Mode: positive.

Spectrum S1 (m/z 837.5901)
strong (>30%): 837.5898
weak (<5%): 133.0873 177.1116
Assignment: Likely formula C42H86O14 ([M+Na]+, ion C42H86NaO14+). Another ion of the same compound would help confirm this. Estimated probability 0.74. tR 608 s.

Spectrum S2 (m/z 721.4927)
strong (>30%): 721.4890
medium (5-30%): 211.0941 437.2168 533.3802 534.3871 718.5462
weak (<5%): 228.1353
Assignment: Ion formula probably C39H70NaO10+. tR 683 s.
Assigned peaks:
721.4890 C39H70NaO10+ (precursor)
437.2168 C21H34NaO8+

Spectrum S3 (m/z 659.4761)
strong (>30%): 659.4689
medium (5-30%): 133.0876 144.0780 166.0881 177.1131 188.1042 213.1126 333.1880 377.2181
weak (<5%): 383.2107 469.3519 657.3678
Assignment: Tentatively CCCCCCCCCCCCCCCCCC(=O)OCCOCCOCCOCCOCCOCCOCCOCCO or a related isomer (C34H68O10, [M+Na]+). This scan alone may not settle the call. Estimated probability 0.51. tR 641 s.
Ranked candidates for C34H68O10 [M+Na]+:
CCCCCCCCCCCCCCCCCC(=O)OCCOCCOCCOCCOCCOCCOCCOCCO 0.51
none of these 0.49
Assigned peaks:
659.4689 C34H68NaO10+ (precursor)
469.3519 C25H50NaO6+
213.1126 C11H17O4+

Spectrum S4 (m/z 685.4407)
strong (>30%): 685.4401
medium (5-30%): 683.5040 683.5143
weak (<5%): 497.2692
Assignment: Ion formula C42H63NaO4P+; adduct and structure open. Another ion of the same compound would help confirm this. tR 804 s.

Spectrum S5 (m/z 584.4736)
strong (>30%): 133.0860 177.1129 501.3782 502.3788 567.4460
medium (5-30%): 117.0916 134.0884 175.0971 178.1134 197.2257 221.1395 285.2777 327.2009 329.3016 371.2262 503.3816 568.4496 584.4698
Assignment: Tentatively CCCCCCCCCCCCCCOCCOCCOCCOCCOCCOCCOCCOCCO or a related isomer (C30H62O9, [M+NH4]+). Likely class: Organooxygen compounds. Estimated probability 0.51. tR 563 s.
Ranked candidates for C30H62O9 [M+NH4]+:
CCCCCCCCCCCCCCOCCOCCOCCOCCOCCOCCOCCOCCO 0.41
none of these 0.59
Assigned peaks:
584.4698 C30H66NO9+ (precursor)
567.4460 C30H63O9+ loss of NH3
371.2262 C16H35O9+
327.2009 C14H31O8+
285.2777 C18H37O2+
221.1395 C10H21O5+
197.2257 C14H29+
175.0971 C8H15O4+
117.0916 C6H13O2+

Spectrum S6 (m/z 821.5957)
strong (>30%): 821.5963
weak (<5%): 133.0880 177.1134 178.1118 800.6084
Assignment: Ion formula probably C42H86NaO13+. This scan alone may not settle the call. tR 663 s.

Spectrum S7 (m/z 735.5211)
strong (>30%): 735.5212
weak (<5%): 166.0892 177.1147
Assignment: Ion formula C37H76NaO12+; adduct and structure open. Another ion of the same compound would help confirm this. tR 581 s.

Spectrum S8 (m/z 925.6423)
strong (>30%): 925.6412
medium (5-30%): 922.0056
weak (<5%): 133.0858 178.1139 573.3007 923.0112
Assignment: Ion formula probably C46H94NaO16+. Another ion of the same compound would help confirm this. tR 605 s.

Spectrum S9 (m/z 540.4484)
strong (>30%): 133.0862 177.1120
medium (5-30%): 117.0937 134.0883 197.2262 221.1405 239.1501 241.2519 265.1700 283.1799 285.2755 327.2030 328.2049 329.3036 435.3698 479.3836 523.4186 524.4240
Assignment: Likely formula C28H58O8 ([M+NH4]+, ion C28H62NO8+). Likely class: Organooxygen compounds. This scan alone may not settle the call. Estimated probability 0.84. tR 566 s.
Ranked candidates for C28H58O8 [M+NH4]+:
CCCCCCCCCCCCCCOCCOCCOCCOCCOCCOCCOCCO 0.36
none of these 0.64
Assigned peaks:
523.4186 C28H59O8+ loss of NH3
435.3698 C24H51O6+
327.2030 C14H31O8+
285.2755 C18H37O2+
241.2519 C16H33O+
239.1501 C10H23O6+
197.2262 C14H29+

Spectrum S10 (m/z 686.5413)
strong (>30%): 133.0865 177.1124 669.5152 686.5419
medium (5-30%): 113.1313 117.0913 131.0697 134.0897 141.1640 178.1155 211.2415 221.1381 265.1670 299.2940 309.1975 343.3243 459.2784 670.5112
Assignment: Likely formula C35H72O11 ([M+NH4]+, ion C35H76NO11+). This scan alone may not settle the call. Estimated probability 0.77. tR 586 s.
Ranked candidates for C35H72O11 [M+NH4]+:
CCCCCCCCCCCCCCCOCCOCCOCCOCCOCCOCCOCCOCCOCCOCCO 0.33
none of these 0.67
Assigned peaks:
686.5419 C35H76NO11+ (precursor)
670.5112 C34H72NO11+ loss of CH4
669.5152 C35H73O11+ loss of NH3
459.2784 C20H43O11+
299.2940 C19H39O2+
221.1381 C10H21O5+
211.2415 C15H31+
141.1640 C10H21+
131.0697 C6H11O3+
117.0913 C6H13O2+
113.1313 C8H17+

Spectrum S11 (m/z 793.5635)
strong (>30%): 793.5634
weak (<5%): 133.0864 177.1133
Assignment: Likely formula C40H82O13 ([M+Na]+, ion C40H82NaO13+). Another ion of the same compound would help confirm this. Estimated probability 0.88. tR 611 s.

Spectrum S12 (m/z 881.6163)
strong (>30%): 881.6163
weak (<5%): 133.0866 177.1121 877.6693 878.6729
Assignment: Tentatively CCCCCCCCCCCCCCCCOCCOCCOCCOCCOCCOCCOCCOCCOCCOCCOCCOCCOCCOCCO or a related isomer (C44H90O15, [M+Na]+). Another ion of the same compound would help confirm this. Estimated probability 0.50. tR 606 s.

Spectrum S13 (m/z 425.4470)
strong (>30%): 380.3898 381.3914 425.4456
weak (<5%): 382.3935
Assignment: Tentatively N-[3-(dimethylamino)propyl]docosanamide, CCCCCCCCCCCCCCCCCCCCCC(=O)NCCCN(C)C or a related isomer (C27H56N2O, [M+H]+). Estimated probability 0.62. tR 588 s.
Ranked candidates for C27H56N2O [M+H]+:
N-[3-(dimethylamino)propyl]docosanamide, CCCCCCCCCCCCCCCCCCCCCC(=O)NCCCN(C)C 0.62
none of these 0.38
Assigned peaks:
425.4456 C27H57N2O+ (precursor)
380.3898 C25H50NO+ loss of C2H7N

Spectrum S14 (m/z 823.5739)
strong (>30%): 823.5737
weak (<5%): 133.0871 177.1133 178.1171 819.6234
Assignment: Likely formula C41H84O14 ([M+Na]+, ion C41H84NaO14+). Likely class: Organooxygen compounds. Another ion of the same compound would help confirm this. Estimated probability 0.84. tR 580 s.

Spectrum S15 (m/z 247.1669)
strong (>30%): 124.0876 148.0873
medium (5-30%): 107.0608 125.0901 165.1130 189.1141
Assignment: Ion formula probably C12H19N6+. Estimated probability 0.74. tR 849 s.
Assigned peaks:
189.1141 C10H13N4+ loss of C2H6N2
165.1130 C8H13N4+ loss of C4H6N2
148.0873 C8H10N3+ loss of C4H9N3
124.0876 C6H10N3+
107.0608 C6H7N2+

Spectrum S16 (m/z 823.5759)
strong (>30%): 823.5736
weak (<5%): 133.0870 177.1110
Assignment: Ion formula probably C41H84NaO14+. Estimated probability 0.60. tR 579 s.
Ranked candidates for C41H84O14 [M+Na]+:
CCCCCCCCCCCCCCCOCCOCCOCCOCCOCCOCCOCCOCCOCCOCCOCCOCCOCCO 0.42
none of these 0.58

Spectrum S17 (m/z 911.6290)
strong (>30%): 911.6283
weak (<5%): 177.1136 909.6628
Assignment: Likely formula C45H92O16 ([M+Na]+, ion C45H92NaO16+). Another ion of the same compound would help confirm this. Estimated probability 0.89. tR 577 s.

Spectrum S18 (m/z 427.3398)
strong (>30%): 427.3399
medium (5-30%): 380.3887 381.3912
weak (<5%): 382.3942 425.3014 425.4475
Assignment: Ion formula C23H48NaO5+; adduct and structure open. Another ion of the same compound would help confirm this. tR 597 s.

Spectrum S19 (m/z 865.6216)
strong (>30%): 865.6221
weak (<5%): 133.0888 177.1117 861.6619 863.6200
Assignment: Ion formula probably C44H90NaO14+. Another ion of the same compound would help confirm this. tR 661 s.

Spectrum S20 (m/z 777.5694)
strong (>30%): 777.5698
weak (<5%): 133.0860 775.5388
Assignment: Tentatively CCCCCCCCCCCCCCCCCCOCCOCCOCCOCCOCCOCCOCCOCCOCCOCCOCCO or a related isomer (C40H82O12, [M+Na]+). Another ion of the same compound would help confirm this. Estimated probability 0.51. tR 664 s.

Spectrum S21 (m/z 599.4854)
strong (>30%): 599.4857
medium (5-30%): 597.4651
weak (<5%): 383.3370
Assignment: Ion formula probably C35H67O7+. This scan alone may not settle the call. tR 730 s.

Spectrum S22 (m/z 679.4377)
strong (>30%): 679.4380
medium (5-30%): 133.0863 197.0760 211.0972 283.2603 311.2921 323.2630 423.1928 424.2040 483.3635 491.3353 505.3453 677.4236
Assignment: Ion formula probably C36H64NaO10+. tR 637 s.
Assigned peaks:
679.4380 C36H64NaO10+ (precursor)
505.3453 C28H50NaO6+
311.2921 C20H39O2+
283.2603 C18H35O2+
211.0972 C11H15O4+
197.0760 C8H14NaO4+

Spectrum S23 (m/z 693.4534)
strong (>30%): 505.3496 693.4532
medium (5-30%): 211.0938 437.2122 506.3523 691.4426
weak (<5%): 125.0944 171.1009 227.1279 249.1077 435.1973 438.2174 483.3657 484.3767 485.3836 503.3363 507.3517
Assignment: Ion formula probably C37H66NaO10+. tR 646 s.
Assigned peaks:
693.4532 C37H66NaO10+ (precursor)
503.3363 C28H48NaO6+
437.2122 C21H34NaO8+
435.1973 C21H32NaO8+
249.1077 C12H18NaO4+
211.0938 C9H16NaO4+

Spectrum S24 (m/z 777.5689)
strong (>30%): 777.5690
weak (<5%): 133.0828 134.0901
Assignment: Ion formula C40H82NaO12+; adduct and structure open. Another ion of the same compound would help confirm this. tR 666 s.

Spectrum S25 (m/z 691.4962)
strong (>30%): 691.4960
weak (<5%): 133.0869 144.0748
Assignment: Likely formula C35H72O11 ([M+Na]+, ion C35H72NaO11+). Another ion of the same compound would help confirm this. Estimated probability 0.77. tR 583 s.

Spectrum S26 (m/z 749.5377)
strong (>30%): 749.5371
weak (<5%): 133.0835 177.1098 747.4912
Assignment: Ion formula C38H78NaO12+; adduct and structure open. Another ion of the same compound would help confirm this. tR 612 s.

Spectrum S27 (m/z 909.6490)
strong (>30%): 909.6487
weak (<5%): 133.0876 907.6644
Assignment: Likely formula C46H94O15 ([M+Na]+, ion C46H94NaO15+). Another ion of the same compound would help confirm this. Estimated probability 0.73. tR 659 s.

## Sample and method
Study organism: Homo sapiens
MS platform: maXis
Run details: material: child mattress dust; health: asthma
Data set: Mattress Dust
